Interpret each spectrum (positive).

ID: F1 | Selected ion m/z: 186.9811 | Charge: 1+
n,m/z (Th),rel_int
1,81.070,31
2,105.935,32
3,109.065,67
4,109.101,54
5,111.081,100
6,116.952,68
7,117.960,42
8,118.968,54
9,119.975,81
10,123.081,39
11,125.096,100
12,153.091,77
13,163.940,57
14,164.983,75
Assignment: Reads as inorganic or metal-containing ion. This scan alone may not settle the call. Confidence 0.78. Observed at 2.5 min.

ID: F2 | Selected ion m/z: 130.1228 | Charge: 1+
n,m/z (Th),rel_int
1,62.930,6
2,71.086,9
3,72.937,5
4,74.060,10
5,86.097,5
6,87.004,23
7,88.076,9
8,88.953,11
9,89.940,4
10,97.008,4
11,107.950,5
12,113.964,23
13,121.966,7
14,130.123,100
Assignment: Composition C7H16NO+; not identified further. This scan alone may not settle the call. Observed at 2.6 min.

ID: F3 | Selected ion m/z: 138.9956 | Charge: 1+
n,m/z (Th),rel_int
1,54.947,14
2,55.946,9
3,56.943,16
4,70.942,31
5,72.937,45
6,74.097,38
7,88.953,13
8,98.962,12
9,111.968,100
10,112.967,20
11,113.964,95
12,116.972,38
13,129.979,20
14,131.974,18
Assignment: Reads as inorganic or metal-containing ion. Confidence 0.80. Observed at 3.5 min.

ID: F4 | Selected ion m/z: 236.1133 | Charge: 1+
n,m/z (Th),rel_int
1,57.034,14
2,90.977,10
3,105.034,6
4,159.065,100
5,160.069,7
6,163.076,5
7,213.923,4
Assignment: [M+NH4]+ of C9H14O6; a weak lead is triacetin, CC(=O)OCC(COC(C)=O)OC(C)=O or something close to it. Confidence 0.53. Observed at 2.8 min.
Possible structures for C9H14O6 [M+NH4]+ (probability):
- triacetin, CC(=O)OCC(COC(C)=O)OC(C)=O: 38%
- something else: 62%
Assigned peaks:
- 57.034 = C3H5O+
- 105.034 = C7H5O+
- 159.065 = C7H11O4+

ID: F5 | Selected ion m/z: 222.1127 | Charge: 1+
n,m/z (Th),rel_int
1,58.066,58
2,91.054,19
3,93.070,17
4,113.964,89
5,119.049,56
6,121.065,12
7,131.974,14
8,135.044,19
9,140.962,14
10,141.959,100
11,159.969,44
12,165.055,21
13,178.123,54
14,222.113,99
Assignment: Ion formula probably C12H16NO3+. Confidence 0.85. Observed at 3.5 min.
Assigned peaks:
- 58.066 = C3H8N+
- 91.054 = C7H7+
- 93.070 = C7H9+
- 119.049 = C8H7O+
- 121.065 = C8H9O+
- 135.044 = C8H7O2+
- 165.055 = C9H9O3+
- 178.123 = C11H16NO+
- 222.113 = C12H16NO3+ (precursor)

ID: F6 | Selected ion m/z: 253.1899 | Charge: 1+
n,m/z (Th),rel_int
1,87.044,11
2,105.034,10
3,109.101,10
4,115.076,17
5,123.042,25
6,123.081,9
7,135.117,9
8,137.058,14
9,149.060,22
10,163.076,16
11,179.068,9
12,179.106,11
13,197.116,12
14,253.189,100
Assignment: Low-mass fragments fit 135.117 C10H15+, 123.081 C8H11O+, 115.076 C6H11O2+, 109.101 C8H13+, 87.044 C4H7O2+. Formula: undetermined. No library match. Observed at 3.6 min.

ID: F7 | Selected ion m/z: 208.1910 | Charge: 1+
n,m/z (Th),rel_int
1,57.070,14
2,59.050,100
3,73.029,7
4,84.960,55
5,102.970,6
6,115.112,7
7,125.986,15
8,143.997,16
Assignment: Likely formula C10H22O3 ([M+NH4]+, ion C10H26NO3+). Confidence 0.74. Observed at 3.5 min.
Possible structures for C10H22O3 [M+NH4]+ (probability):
- 1-(1-butoxypropan-2-yloxy)propan-2-ol, CCCCOCC(C)OCC(C)O: 13%
- CCCCOCCCOCCOC (in silico): 13%
- something else: 74%
Assigned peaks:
- 57.070 = C4H9+
- 59.050 = C3H7O+
- 73.029 = C3H5O2+
- 115.112 = C7H15O+

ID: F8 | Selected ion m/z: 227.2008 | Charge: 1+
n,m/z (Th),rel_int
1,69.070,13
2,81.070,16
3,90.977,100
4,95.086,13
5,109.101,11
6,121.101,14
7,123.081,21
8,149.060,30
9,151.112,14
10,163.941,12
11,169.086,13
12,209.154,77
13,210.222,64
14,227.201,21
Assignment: Likely formula C14H26O2 ([M+H]+, ion C14H27O2+). Some main peaks are unassigned, so the spectrum may be mixed. Observed at 3.6 min.

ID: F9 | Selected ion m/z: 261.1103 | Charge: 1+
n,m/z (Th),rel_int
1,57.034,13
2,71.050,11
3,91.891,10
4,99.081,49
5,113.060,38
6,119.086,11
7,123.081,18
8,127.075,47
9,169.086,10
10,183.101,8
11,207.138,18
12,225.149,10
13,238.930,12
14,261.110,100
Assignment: Likely formula C13H18O4 ([M+Na]+, ion C13H18NaO4+). This ion alone may not settle the call. Confidence 0.85. Observed at 2.9 min.
Assigned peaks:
- 57.034 = C3H5O+
- 71.050 = C4H7O+
- 99.081 = C6H11O+
- 113.060 = C6H9O2+
- 119.086 = C9H11+
- 123.081 = C8H11O+
- 127.075 = C7H11O2+
- 169.086 = C9H13O3+
- 183.101 = C10H15O3+
- 261.110 = C13H18NaO4+ (precursor)

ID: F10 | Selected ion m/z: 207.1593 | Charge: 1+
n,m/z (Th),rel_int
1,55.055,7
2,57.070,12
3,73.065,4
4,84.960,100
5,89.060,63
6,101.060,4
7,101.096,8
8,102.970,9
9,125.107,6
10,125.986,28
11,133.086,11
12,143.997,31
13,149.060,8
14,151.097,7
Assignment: Composition C10H23O4+; not identified further. This scan alone may not settle the call. Some main peaks are unassigned, so the spectrum may be mixed. Observed at 2.9 min.

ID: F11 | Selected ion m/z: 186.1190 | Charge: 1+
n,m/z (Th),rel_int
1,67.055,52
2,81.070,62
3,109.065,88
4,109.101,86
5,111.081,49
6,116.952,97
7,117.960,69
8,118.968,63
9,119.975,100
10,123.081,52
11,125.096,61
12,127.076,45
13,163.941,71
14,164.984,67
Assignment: Low-mass fragments fit 109.101 C8H13+. Formula: undetermined. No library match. Observed at 2.7 min.

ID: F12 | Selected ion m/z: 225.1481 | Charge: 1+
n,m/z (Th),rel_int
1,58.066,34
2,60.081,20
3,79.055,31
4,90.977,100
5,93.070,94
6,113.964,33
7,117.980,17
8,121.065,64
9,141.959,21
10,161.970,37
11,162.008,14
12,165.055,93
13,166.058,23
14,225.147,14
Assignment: Ion formula probably C13H21O3+. Observed at 2.9 min.

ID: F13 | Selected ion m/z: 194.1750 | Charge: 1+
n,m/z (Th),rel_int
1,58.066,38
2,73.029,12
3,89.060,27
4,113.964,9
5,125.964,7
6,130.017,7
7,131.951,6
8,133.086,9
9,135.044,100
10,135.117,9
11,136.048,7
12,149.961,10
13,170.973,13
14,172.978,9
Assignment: Formula: undetermined. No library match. Observed at 2.7 min.

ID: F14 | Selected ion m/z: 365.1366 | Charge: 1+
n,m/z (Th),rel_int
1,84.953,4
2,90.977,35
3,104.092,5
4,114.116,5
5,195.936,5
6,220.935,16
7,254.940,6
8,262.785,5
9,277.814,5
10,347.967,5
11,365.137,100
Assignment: Composition C20H22NaO5+; not identified further. This ion alone may not settle the call. Observed at 3.0 min.

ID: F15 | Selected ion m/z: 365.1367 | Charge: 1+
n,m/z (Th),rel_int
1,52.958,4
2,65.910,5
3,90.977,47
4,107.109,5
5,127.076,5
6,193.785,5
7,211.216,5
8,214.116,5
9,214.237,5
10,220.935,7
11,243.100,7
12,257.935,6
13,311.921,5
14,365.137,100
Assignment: Ion formula probably C20H22NaO5+. This ion alone may not settle the call. Observed at 3.5 min.

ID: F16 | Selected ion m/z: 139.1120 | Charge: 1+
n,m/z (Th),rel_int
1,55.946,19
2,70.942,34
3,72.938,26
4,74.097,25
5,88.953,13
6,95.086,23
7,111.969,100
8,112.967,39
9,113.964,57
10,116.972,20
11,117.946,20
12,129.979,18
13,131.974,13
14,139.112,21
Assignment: Ion formula probably C9H15O+. This ion alone may not settle the call. Some main peaks are unassigned, so the spectrum may be mixed. Observed at 2.8 min.

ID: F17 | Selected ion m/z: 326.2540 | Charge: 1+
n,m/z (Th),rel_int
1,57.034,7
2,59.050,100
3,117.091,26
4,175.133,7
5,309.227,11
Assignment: Likely PPG (5), CC(O)COC(C)COC(C)COC(C)COC(C)CO (C15H32O6, [M+NH4]+). Confidence 0.71. Observed at 3.0 min.
Possible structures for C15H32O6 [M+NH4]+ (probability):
- PPG (5), CC(O)COC(C)COC(C)COC(C)COC(C)CO: 71%
- OCCCOCCCOCCCOCCCOCCCO: 9%
- CC(O)COCC(C)OC(C)COCC(C)OC(C)CO: 3%
- something else: 17%
Assigned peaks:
- 57.034 = C3H5O+
- 59.050 = C3H7O+
- 117.091 = C6H13O2+
- 175.133 = C9H19O3+
- 309.227 = C15H33O6+

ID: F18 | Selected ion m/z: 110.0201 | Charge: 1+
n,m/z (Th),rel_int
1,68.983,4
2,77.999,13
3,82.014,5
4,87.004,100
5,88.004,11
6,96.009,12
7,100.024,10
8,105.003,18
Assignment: Probably not a sample metabolite as such: magnesium adduct ion, MgC2H4N3O+. This scan alone may not settle the call. Confidence 0.89. Observed at 3.0 min.

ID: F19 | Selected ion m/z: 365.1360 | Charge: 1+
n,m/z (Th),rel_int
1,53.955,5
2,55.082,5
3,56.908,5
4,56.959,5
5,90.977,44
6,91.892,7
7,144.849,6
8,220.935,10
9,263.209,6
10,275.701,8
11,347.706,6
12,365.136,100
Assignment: Composition C20H22NaO5+; not identified further. This ion alone may not settle the call. Observed at 2.6 min.

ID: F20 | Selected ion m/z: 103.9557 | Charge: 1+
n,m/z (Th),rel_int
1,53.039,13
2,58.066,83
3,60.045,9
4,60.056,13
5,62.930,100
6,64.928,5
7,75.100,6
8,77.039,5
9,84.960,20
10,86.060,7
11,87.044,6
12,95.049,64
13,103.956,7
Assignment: Formula: undetermined. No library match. Observed at 2.7 min.

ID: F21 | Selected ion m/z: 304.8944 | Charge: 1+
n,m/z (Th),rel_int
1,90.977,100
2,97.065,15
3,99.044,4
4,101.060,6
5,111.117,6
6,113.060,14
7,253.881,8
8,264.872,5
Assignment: Reads as inorganic or metal-containing ion. Confidence 0.80. Observed at 3.4 min.

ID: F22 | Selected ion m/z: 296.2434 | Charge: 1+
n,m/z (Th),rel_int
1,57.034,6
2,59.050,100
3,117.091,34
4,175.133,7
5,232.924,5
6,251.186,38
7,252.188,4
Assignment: Likely formula C14H30O5 ([M+NH4]+, ion C14H34NO5+). Confidence 0.70. Observed at 2.6 min.
Possible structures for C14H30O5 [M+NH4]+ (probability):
- CCOCC(C)OCC(C)OCC(C)OCC(C)O: 27%
- 2-[2-[2-(2-ethoxypropoxy)propoxy]propoxy]propan-1-ol, CCOC(C)COC(C)COC(C)COC(C)CO: 8%
- CCOCCCOCCCOCCCOCCCO (in silico): 3%
- something else: 62%
Assigned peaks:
- 57.034 = C3H5O+
- 59.050 = C3H7O+
- 117.091 = C6H13O2+
- 251.186 = C12H27O5+

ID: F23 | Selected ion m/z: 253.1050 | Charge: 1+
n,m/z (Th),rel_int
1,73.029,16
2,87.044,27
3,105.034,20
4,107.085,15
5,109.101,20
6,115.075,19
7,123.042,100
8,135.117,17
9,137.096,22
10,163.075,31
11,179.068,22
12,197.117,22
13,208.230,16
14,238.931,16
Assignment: Likely formula C11H18O5 ([M+Na]+, ion C11H18NaO5+). This ion alone may not settle the call. Confidence 0.81. Observed at 3.6 min.
Assigned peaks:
- 73.029 = C3H5O2+
- 87.044 = C4H7O2+
- 105.034 = C7H5O+
- 107.085 = C8H11+
- 109.101 = C8H13+
- 115.075 = C6H11O2+
- 123.042 = C5H8NaO2+
- 135.117 = C10H15+
- 137.096 = C9H13O+
- 163.075 = C10H11O2+
- 179.068 = C8H12NaO3+

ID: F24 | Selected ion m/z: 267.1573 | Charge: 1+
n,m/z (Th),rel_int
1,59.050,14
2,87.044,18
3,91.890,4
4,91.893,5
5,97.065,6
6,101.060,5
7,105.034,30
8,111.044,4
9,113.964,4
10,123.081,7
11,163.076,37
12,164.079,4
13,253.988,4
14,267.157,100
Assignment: Low-mass fragments fit 123.081 C8H11O+, 111.044 C6H7O2+, 101.060 C5H9O2+, 97.065 C6H9O+, 87.044 C4H7O2+, 59.050 C3H7O+. Ranked ion formulas (unconfirmed): C13H24NaO4+ (67% of fragment height). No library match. Observed at 2.7 min.

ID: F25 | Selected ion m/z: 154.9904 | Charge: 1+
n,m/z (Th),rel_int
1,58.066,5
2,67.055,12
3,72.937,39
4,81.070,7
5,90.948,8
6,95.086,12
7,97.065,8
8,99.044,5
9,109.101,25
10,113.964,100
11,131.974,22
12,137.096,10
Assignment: Probably not a sample metabolite as such: iron adduct ion, FeC4H7N2O+. Confidence 0.95. Observed at 3.1 min.

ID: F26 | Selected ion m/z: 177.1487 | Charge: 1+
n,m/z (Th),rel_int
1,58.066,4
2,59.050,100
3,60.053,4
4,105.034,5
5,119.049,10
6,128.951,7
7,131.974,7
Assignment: Ion formula probably C9H21O3+. Confidence 0.85. Observed at 3.0 min.
Assigned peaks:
- 59.050 = C3H7O+

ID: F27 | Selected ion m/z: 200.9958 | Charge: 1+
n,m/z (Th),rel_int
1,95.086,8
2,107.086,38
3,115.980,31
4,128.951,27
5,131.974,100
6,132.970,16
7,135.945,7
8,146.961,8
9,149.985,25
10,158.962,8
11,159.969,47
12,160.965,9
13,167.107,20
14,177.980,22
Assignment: Reads as inorganic or metal-containing ion. Confidence 0.80. Observed at 2.6 min.

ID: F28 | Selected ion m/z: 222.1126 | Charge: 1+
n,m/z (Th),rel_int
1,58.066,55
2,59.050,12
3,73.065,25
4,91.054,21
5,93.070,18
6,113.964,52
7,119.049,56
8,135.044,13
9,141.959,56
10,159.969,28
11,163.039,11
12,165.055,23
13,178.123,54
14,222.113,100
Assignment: Composition C12H16NO3+; not identified further. Confidence 1.00. Observed at 2.6 min.
Assigned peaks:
- 58.066 = C3H8N+
- 59.050 = C3H7O+
- 73.065 = C4H9O+
- 91.054 = C7H7+
- 93.070 = C7H9+
- 119.049 = C8H7O+
- 135.044 = C8H7O2+
- 163.039 = C9H7O3+
- 165.055 = C9H9O3+
- 178.123 = C11H16NO+
- 222.113 = C12H16NO3+ (precursor)

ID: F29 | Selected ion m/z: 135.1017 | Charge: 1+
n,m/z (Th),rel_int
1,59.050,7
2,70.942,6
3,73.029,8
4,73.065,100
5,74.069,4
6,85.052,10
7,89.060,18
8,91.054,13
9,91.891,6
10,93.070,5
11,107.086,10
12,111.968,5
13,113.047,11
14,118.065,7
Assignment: Tentatively 2-(2-Ethoxyethoxy)ethanol, CCOCCOCCO (C6H14O3, [M+H]+). Likely class: Organooxygen compounds. This scan alone may not settle the call. Confidence 0.64. Observed at 3.5 min.
Possible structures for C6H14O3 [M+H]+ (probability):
- 2-(2-Ethoxyethoxy)ethanol, CCOCCOCCO: 64%
- something else: 36%
Assigned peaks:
- 59.050 = C3H7O+
- 73.029 = C3H5O2+
- 73.065 = C4H9O+
- 89.060 = C4H9O2+

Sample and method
Acquired on: Q Exactive
Sample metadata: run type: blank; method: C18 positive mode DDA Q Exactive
Dataset: Maternal Infant Mouse Antibiotics
